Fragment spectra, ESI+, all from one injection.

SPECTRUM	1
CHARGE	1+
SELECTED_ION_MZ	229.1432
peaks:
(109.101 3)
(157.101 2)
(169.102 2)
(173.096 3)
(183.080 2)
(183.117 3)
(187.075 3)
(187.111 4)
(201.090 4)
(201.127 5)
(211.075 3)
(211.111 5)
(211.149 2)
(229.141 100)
Low-mass fragments fit 109.101 C8H13+. Elutes at 359 s.

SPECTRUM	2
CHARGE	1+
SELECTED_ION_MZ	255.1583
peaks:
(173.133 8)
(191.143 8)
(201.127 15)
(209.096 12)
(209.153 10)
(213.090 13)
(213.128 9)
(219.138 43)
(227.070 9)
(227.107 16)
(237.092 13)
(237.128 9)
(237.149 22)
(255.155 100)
Likely formula C14H22O4 ([M+H]+, ion C14H23O4+). Elutes at 368 s.
Annotated peaks: 173.133 C13H17+ (loss of CH6O4); 191.143 C13H19O+ (loss of CH2O2 + H2O); 201.127 C14H17O+ (loss of 3 H2O); 209.153 C13H21O2+ (loss of CH2O2); 219.138 C14H19O2+ (loss of 2 H2O)

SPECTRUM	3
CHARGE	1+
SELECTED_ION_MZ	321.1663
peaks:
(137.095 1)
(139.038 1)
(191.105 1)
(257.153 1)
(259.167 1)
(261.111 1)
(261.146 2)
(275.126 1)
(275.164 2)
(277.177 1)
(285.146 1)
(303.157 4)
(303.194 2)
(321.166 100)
Tentative composition C16H26NaO5+. Elutes at 369 s.
Annotated peaks: 137.095 C9H13O+ (loss of C7H13NaO4); 139.038 C7H7O3+ (loss of C9H19NaO2); 191.105 C12H15O2+ (loss of C4H11NaO3); 259.167 C15H24NaO2+ (loss of CH2O3); 261.146 C14H22NaO3+ (loss of C2H4O2); 277.177 C15H26NaO3+ (loss of CO2); 303.157 C16H24NaO4+ (loss of H2O); 321.166 C16H26NaO5+ (precursor)

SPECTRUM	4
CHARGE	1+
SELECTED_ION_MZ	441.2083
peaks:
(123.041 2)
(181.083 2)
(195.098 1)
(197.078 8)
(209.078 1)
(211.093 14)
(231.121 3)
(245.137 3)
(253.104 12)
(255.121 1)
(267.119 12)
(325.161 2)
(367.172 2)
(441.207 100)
Tentative composition C20H34NaO9+. Elutes at 383 s.
Annotated peaks: 123.041 C5H8NaO2+; 181.083 C8H14NaO3+; 195.098 C9H16NaO3+; 197.078 C8H14NaO4+; 209.078 C9H14NaO4+; 211.093 C9H16NaO4+; 231.121 C9H20NaO5+; 245.137 C12H21O5+ (loss of C8H13NaO4); 253.104 C11H18NaO5+ (loss of C9H16O4); 255.121 C13H19O5+ (loss of C7H15NaO4); 267.119 C12H20NaO5+ (loss of C8H14O4); 325.161 C15H26NaO6+ (loss of C5H8O3); 367.172 C17H28NaO7+ (loss of C3H6O2); 441.207 C20H34NaO9+ (precursor)

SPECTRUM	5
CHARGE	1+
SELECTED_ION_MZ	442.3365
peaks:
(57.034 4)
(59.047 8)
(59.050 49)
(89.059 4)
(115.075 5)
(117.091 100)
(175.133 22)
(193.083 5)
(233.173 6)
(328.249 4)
[M+NH4]+ of C21H44O8; probably PPG (7), CC(O)COC(C)COC(C)COC(C)COC(C)COC(C)COC(C)CO or a near isomer. Class: Organooxygen compounds. Elutes at 389 s.
Candidates for C21H44O8 [M+NH4]+, with the chance of each: PPG (7), CC(O)COC(C)COC(C)COC(C)COC(C)COC(C)COC(C)CO 49%; CC(O)COCC(C)OCC(C)OCC(C)OCC(C)OCC(C)OCC(C)O 6%; other 45%
Annotated peaks: 57.034 C3H5O+; 59.050 C3H7O+; 89.059 C4H9O2+; 115.075 C6H11O2+; 117.091 C6H13O2+; 175.133 C9H19O3+; 233.173 C12H25O4+; 328.249 C18H34NO4+ (loss of C3H14O4)

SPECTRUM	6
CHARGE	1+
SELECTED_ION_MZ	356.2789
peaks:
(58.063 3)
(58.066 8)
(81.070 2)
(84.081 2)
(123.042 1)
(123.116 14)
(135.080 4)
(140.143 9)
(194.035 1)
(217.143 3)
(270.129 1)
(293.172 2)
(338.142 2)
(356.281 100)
Low-mass fragments fit 140.143 C9H18N+, 135.080 C9H11O+, 123.116 C9H15+, 84.081 C5H10N+, 81.070 C6H9+. Elutes at 393 s.

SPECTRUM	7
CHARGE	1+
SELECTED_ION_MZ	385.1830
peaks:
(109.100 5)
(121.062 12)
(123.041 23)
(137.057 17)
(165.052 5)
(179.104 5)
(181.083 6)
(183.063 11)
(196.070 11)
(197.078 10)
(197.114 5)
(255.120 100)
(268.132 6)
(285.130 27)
Likely formula C17H30O8 ([M+Na]+, ion C17H30NaO8+). Elutes at 403 s.
Annotated peaks: 109.100 C8H13+; 121.062 C6H10NaO+; 123.041 C5H8NaO2+; 137.057 C6H10NaO2+; 165.052 C7H10NaO3+; 179.104 C9H16NaO2+; 181.083 C8H14NaO3+; 183.063 C7H12NaO4+; 197.078 C8H14NaO4+ (loss of C9H16O4); 197.114 C9H18NaO3+ (loss of C8H12O5); 255.120 C11H20NaO5+ (loss of C6H10O3); 285.130 C12H22NaO6+ (loss of C5H8O2)

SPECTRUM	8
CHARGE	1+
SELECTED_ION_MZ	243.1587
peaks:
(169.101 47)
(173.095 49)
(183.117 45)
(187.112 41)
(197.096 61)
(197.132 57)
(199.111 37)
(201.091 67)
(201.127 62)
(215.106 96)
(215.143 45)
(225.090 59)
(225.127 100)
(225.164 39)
Ion formula C13H23O4+; adduct and structure open. This ion alone may not settle the call. Elutes at 405 s.

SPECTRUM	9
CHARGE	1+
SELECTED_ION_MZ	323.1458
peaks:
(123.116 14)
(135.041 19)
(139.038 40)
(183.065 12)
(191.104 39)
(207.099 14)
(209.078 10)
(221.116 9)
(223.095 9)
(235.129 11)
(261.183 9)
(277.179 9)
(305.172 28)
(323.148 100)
Likely formula C15H24O6 ([M+Na]+, ion C15H24NaO6+). Elutes at 405 s.
Annotated peaks: 123.116 C9H15+; 135.041 C6H8NaO2+ (loss of C9H16O4); 139.038 C7H7O3+ (loss of C8H17NaO3); 183.065 C9H11O4+ (loss of C6H13NaO2); 191.104 C10H16NaO2+ (loss of C5H8O4); 207.099 C10H16NaO3+ (loss of C5H8O3); 209.078 C9H14NaO4+ (loss of C6H10O2); 221.116 C13H17O3+ (loss of C2H7NaO3); 235.129 C12H20NaO3+ (loss of C3H4O3); 323.148 C15H24NaO6+ (precursor)

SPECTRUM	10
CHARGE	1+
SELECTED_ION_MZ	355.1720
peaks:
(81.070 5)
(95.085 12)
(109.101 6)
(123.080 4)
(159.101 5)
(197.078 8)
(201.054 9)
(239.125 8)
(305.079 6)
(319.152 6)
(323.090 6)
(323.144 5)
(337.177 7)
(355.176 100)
Neutral losses: 2 H2O to 319.152. Low-mass fragments fit 159.101 C8H15O3+, 109.101 C8H13+, 95.085 C7H11+, 81.070 C6H9+. Tentative formulas, best first: C16H28NaO7+ (56% of fragment height). Elutes at 407 s.

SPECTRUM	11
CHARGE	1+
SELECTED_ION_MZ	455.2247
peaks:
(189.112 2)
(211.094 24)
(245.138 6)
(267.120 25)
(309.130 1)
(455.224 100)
Tentative composition C21H36NaO9+. Elutes at 409 s.
Annotated peaks: 189.112 C9H17O4+; 211.094 C9H16NaO4+; 245.138 C12H21O5+; 267.120 C12H20NaO5+ (loss of C9H16O4); 309.130 C14H22NaO6+ (loss of C7H14O3); 455.224 C21H36NaO9+ (precursor)

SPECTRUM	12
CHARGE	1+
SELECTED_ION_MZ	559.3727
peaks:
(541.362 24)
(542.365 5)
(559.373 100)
Tentative composition C32H51N2O6+. Elutes at 410 s.
Candidates for C32H50N2O6 [M+H]+, with the chance of each: CC1CC(C)CC(C)C(O)C(C#N)=CC=CCC(C2CCCC2C(=O)N2CCOCC2)OC(=O)CC(O)C(C)C1 12%; CC1(C)CC(C(CC(=O)O)NC(=O)CON=C2C=C3CCC4C(CCC5(C)C4CCC5(C)O)C3(C)CC2)CCO1 4%; other 84%
Annotated peaks: 541.362 C32H49N2O5+ (loss of H2O); 559.373 C32H51N2O6+ (precursor)

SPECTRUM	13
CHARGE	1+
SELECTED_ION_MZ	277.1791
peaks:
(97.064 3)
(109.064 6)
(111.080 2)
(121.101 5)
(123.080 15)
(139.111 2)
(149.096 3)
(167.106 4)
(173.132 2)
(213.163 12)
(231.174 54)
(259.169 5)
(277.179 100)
[M+H]+ of C17H24O3; best candidate, uncertain: 13-Keto-8(14)-Podocarpen-18-oic acid, CC1(C(=O)O)CCCC2(C)C3CCC(=O)C=C3CCC12. Elutes at 417 s.
Candidates for C17H24O3 [M+H]+, with the chance of each: 13-Keto-8(14)-Podocarpen-18-oic acid, CC1(C(=O)O)CCCC2(C)C3CCC(=O)C=C3CCC12 59%; CC1(C(=O)O)CCC2C(CCC3=CC(=O)CCC32C)C1 4%; CC(C)=C1CC(C)(C(=O)O)C23CCCC12CC(=O)CC3 3%; other 34%
Annotated peaks: 97.064 C6H9O+ (loss of C11H16O2); 109.064 C7H9O+ (loss of C10H16O2); 111.080 C7H11O+ (loss of C10H14O2); 121.101 C9H13+ (loss of C8H12O3); 123.080 C8H11O+ (loss of C9H14O2); 139.111 C9H15O+ (loss of C8H10O2); 149.096 C10H13O+ (loss of C7H12O2); 167.106 C10H15O2+ (loss of C7H10O); 173.132 C13H17+ (loss of C4H8O3); 213.163 C16H21+ (loss of CH2O2 + H2O); 231.174 C16H23O+ (loss of CH2O2); 259.169 C17H23O2+ (loss of H2O); 277.179 C17H25O3+ (precursor)

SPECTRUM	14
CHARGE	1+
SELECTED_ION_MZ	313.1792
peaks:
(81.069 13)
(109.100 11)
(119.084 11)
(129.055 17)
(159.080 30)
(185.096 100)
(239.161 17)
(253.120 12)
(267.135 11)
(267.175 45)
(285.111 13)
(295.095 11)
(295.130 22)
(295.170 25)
Neutral losses: CH2O2 to 267.175. Low-mass fragments fit 129.055 C6H9O3+, 81.069 C6H9+. Elutes at 424 s.

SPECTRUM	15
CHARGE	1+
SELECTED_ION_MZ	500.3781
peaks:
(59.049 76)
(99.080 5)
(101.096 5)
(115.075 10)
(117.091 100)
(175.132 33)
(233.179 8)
Likely PPG (8), CC(O)COC(C)COC(C)COC(C)COC(C)COC(C)COC(C)COC(C)CO (C24H50O9, [M+NH4]+). Class: Organooxygen compounds. Elutes at 431 s.
Candidates for C24H50O9 [M+NH4]+, with the chance of each: PPG (8), CC(O)COC(C)COC(C)COC(C)COC(C)COC(C)COC(C)COC(C)CO 72%; CC(O)COC(C)COC(C)COC(C)COCC(C)OCC(C)OCC(C)OCC(C)O 6%; other 22%
Annotated peaks: 59.049 C3H7O+; 99.080 C6H11O+; 101.096 C6H13O+; 115.075 C6H11O2+; 117.091 C6H13O2+; 175.132 C9H19O3+

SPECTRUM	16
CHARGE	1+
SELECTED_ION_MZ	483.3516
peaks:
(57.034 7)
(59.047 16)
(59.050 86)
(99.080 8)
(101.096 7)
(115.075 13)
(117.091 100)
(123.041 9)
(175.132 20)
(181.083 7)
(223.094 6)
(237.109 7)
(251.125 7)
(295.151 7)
[M+H]+ of C24H50O9; best candidate, uncertain: PPG (8), CC(O)COC(C)COC(C)COC(C)COC(C)COC(C)COC(C)COC(C)CO. Class: Organooxygen compounds. Elutes at 431 s.
Candidates for C24H50O9 [M+H]+, with the chance of each: PPG (8), CC(O)COC(C)COC(C)COC(C)COC(C)COC(C)COC(C)COC(C)CO 65%; other 35%
Annotated peaks: 57.034 C3H5O+; 59.050 C3H7O+; 99.080 C6H11O+; 101.096 C6H13O+; 115.075 C6H11O2+; 117.091 C6H13O2+; 175.132 C9H19O3+

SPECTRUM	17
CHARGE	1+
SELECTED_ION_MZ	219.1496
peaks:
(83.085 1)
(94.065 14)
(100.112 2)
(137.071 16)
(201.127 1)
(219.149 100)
Likely 1-cyclohexyl-3-phenylurea, O=C(Nc1ccccc1)NC1CCCCC1 (C13H18N2O, [M+H]+). Class: Benzene and substituted derivatives. Elutes at 436 s.
Candidates for C13H18N2O [M+H]+, with the chance of each: 1-cyclohexyl-3-phenylurea, O=C(Nc1ccccc1)NC1CCCCC1 76%; other 24%
Annotated peaks: 83.085 C6H11+ (loss of C7H8N2O); 94.065 C6H8N+ (loss of C7H11NO); 100.112 C6H14N+ (loss of C7H5NO); 137.071 C7H9N2O+ (loss of C6H10); 219.149 C13H19N2O+ (precursor)

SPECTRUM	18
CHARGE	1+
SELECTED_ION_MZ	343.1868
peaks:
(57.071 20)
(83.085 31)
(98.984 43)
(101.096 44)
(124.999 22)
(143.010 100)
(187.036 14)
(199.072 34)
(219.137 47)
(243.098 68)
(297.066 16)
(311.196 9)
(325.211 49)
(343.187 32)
[M+H]+ of C14H31O7P; a weak lead is bis(2-butoxyethyl) 2-hydroxyethyl phosphate, CCCCOCCOP(=O)(OCCO)OCCOCCCC or something close to it. Class: Organic phosphoric acids and derivatives. Elutes at 437 s.
Candidates for C14H31O7P [M+H]+, with the chance of each: bis(2-butoxyethyl) 2-hydroxyethyl phosphate, CCCCOCCOP(=O)(OCCO)OCCOCCCC 39%; CCCCOCCOCCOP(=O)(O)OCCOCCCC (in silico) 4%; other 57%
Annotated peaks: 57.071 C4H9+; 83.085 C6H11+; 98.984 H4O4P+; 101.096 C6H13O+; 124.999 C2H6O4P+; 143.010 C2H8O5P+; 187.036 C4H12O6P+ (loss of C10H20O); 199.072 C6H16O5P+ (loss of C8H16O2); 243.098 C8H20O6P+ (loss of C6H12O); 343.187 C14H32O7P+ (precursor)

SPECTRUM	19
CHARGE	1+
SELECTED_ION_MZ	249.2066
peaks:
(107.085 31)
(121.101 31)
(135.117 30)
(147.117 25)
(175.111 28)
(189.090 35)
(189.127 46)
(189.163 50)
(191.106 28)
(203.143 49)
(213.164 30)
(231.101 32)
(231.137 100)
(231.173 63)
Tentative composition C13H29O4+. This spectrum alone may not be enough to confirm it. Elutes at 440 s.

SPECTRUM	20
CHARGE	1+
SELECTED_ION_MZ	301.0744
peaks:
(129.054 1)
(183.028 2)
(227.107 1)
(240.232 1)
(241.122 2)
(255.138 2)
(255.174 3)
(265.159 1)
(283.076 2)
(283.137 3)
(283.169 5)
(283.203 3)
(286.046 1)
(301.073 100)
Low-mass fragments fit 129.054 C6H9O3+. Elutes at 441 s.

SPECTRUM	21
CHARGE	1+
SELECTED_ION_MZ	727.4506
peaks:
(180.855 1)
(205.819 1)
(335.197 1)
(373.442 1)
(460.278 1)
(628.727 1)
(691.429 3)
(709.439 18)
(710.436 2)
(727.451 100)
Likely formula C41H62N2O9 ([M+H]+, ion C41H63N2O9+). Elutes at 442 s.
Annotated peaks: 335.197 C18H27N2O4+; 691.429 C41H59N2O7+ (loss of 2 H2O); 709.439 C41H61N2O8+ (loss of H2O); 727.451 C41H63N2O9+ (precursor)

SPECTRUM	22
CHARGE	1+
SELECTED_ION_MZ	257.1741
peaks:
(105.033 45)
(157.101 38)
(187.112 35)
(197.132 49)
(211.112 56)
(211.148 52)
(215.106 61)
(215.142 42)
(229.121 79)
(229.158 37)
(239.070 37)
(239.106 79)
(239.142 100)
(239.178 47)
Tentative composition C14H25O4+. This spectrum alone may not be enough to confirm it. Elutes at 449 s.

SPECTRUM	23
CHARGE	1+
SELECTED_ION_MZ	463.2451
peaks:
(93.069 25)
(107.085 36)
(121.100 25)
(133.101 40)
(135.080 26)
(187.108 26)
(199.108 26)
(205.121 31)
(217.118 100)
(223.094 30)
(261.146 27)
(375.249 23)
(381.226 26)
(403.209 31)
Low-mass fragments fit 133.101 C10H13+, 121.100 C9H13+, 107.085 C8H11+, 93.069 C7H9+. Elutes at 452 s.

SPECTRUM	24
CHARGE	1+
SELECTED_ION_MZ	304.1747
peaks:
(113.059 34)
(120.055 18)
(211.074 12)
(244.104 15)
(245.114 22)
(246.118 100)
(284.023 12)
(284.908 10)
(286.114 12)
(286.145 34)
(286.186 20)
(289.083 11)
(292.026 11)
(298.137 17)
Tentative composition C14H26NO6+. A better scan would help confirm this. Elutes at 456 s.

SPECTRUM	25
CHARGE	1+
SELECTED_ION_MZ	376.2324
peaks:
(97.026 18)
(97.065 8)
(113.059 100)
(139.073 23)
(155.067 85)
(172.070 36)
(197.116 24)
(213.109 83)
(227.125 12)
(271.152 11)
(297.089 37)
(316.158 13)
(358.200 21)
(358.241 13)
Low-mass fragments fit 113.059 C6H9O2+. Elutes at 457 s.

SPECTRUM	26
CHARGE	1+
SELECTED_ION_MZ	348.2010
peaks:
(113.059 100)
Tentative composition C16H30NO7+. Elutes at 458 s.
Annotated peaks: 113.059 C6H9O2+

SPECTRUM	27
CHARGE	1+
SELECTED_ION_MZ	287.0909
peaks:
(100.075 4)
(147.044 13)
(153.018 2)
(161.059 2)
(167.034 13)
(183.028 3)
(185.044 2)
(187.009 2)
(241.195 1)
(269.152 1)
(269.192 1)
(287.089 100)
[M+H]+ of C16H14O5; best candidate, uncertain: Sakuranetin, COc1cc(O)c2c(c1)OC(c1ccc(O)cc1)CC2=O. Class: Flavonoids. Elutes at 460 s.
Candidates for C16H14O5 [M+H]+, with the chance of each: Sakuranetin, COc1cc(O)c2c(c1)OC(c1ccc(O)cc1)CC2=O 70%; other 30%
Annotated peaks: 147.044 C9H7O2+ (loss of C7H8O3); 153.018 C7H5O4+ (loss of C9H10O); 161.059 C10H9O2+ (loss of C6H6O3); 167.034 C8H7O4+ (loss of C8H8O); 183.028 C8H7O5+ (loss of C8H8); 185.044 C8H9O5+ (loss of C8H6); 287.089 C16H15O5+ (precursor)

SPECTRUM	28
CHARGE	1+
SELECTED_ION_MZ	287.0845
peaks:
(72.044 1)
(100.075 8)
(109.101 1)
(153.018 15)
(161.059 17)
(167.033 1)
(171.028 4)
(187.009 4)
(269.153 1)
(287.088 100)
Low-mass fragments fit 100.075 C5H10NO+. Elutes at 462 s.

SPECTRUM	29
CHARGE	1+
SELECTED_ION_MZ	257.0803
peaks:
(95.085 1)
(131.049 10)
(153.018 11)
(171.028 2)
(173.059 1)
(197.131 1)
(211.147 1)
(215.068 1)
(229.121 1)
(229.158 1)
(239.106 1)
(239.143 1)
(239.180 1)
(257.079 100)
Likely formula C15H12O4 ([M+H]+, ion C15H13O4+). A better scan would help confirm this. Elutes at 465 s.
Annotated peaks: 131.049 C9H7O+ (loss of C6H6O3); 153.018 C7H5O4+ (loss of C8H8); 173.059 C11H9O2+ (loss of C4H4O2); 257.079 C15H13O4+ (precursor)

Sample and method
Source given for the study: environmental samples
Acquired on: LTQ Orbitrap Elite
Material: sea spray aerosol on filter
Title: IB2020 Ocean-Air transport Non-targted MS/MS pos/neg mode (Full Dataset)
